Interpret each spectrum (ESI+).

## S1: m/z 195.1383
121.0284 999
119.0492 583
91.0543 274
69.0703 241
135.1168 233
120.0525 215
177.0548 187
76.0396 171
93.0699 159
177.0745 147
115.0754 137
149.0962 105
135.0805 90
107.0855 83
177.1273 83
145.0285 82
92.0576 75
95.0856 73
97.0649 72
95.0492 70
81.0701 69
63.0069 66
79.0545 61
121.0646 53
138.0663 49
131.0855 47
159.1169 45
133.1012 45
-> Ion C12H19O2+, likely [M+H]+ of C12H18O2; structure open. Some main peaks are unassigned, so the spectrum may be mixed. Retention 112 s.

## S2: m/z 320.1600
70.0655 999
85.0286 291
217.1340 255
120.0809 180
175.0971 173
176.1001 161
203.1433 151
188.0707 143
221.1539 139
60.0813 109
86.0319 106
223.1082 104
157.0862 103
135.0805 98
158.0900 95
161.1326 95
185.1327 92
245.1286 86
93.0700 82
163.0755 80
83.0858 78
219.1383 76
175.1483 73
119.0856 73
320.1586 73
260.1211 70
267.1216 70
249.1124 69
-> [M+H]+ of C16H21N3O4; a weak lead is Pro-Phe-Gly, O=C(O)CNC(=O)C(Cc1ccccc1)NC(=O)C1CCCN1 or something close to it. This scan alone may not settle the call. Retention 114 s.
Chance of each structure for C16H21N3O4 [M+H]+: 0.61 Pro-Phe-Gly, O=C(O)CNC(=O)C(Cc1ccccc1)NC(=O)C1CCCN1 | 0.39 none of these
Annotated peaks: 320.1586 C16H22N3O4+ precursor | 249.1124 C14H17O4+ (C2H5N3 lost) | 245.1286 C14H17N2O2+ (C2H5NO2 lost) | 223.1082 C11H15N2O3+ (C5H7NO lost) | 221.1539 C14H21O2+ (C2HN3O2 lost) | 217.1340 C13H17N2O+ | 203.1433 C14H19O+ | 188.0707 C11H10NO2+ | 185.1327 C14H17+ | 175.1483 C13H19+ | 175.0971 C8H15O4+ | 163.0755 C10H11O2+ | 161.1326 C12H17+ | 157.0862 C8H13O3+ | 135.0805 C9H11O+ | 120.0809 C8H10N+ | 119.0856 C9H11+ | 93.0700 C7H9+ | 85.0286 C4H5O2+ | 83.0858 C6H11+ | 70.0655 C4H8N+ | 60.0813 C3H10N+

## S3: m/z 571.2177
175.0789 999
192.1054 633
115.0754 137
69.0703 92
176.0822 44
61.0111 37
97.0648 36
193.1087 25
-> Tentative composition C29H32N4NaO7+. This ion alone may not settle the call. Retention 111 s.

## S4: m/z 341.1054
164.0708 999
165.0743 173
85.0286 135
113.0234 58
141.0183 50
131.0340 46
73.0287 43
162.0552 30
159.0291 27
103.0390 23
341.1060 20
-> Fragments with one fitting formula: 113.0234 C5H5O3+, 85.0286 C4H5O2+. Retention 110 s.

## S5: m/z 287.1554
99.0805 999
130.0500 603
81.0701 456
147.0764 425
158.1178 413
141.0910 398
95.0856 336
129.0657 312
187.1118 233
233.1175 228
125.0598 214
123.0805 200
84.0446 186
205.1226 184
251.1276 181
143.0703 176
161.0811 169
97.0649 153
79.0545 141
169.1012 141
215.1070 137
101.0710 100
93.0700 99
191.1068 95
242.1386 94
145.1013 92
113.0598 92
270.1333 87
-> Fragments with one fitting formula: 169.1012 C13H13+, 145.1013 C11H13+, 129.0657 C5H9N2O2+, 101.0710 C4H9N2O+, 95.0856 C7H11+, 93.0700 C7H9+, 84.0446 C4H6NO+, 81.0701 C6H9+, 79.0545 C6H7+. Often a marker: 84.0446 (glutamate or glutamine fragment); isomers are possible. Retention 111 s.

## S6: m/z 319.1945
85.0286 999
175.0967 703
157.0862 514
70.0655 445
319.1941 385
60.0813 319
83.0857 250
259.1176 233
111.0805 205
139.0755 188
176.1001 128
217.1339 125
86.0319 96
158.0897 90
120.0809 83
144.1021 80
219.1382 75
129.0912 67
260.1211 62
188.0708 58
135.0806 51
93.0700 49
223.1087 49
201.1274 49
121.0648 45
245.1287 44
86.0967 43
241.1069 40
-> Tentative composition C15H28NO6+. The selected precursor is its M+1 isotope peak. Retention 113 s.

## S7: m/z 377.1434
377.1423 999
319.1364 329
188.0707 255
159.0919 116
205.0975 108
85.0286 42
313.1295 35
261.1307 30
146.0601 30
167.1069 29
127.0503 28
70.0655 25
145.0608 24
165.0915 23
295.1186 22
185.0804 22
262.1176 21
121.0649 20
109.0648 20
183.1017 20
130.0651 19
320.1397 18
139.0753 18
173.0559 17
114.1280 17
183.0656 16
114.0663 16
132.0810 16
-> Fragments with one fitting formula: 173.0559 C6H9N2O4+, 159.0919 C10H11N2+, 145.0608 C5H9N2O3+, 130.0651 C9H8N+, 127.0503 C5H7N2O2+, 114.1280 C7H16N+, 85.0286 C4H5O2+, 70.0655 C4H8N+. Often a marker: 159.0919 (tryptophan immonium); isomers are possible. Retention 113 s.

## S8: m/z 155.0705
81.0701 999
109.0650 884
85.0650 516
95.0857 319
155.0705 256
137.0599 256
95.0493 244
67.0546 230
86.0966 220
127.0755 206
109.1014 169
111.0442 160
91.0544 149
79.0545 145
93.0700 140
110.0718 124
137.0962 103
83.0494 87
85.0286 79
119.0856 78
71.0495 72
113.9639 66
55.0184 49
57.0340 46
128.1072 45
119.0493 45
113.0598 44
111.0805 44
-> Neutral losses: H2O to 137.0599, CH2O2 to 109.0650, C2H4O2 to 95.0493, C2H2O3 to 81.0701. Fragments with one fitting formula: 95.0857 C7H11+, 93.0700 C7H9+, 91.0544 C7H7+, 85.0286 C4H5O2+, 83.0494 C5H7O+, 81.0701 C6H9+, 79.0545 C6H7+, 71.0495 C4H7O+, 67.0546 C5H7+. Retention 113 s.

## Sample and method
Organism: Homo sapiens
Mass spectrometer: Q Exactive
Extract: methanol
Clinical group: healthy
Material: urine
Method: C18 positive ESI, Q Exactive
Title: Amerindians UrbanizationGradient
Keywords: feces, urine, skin, urban
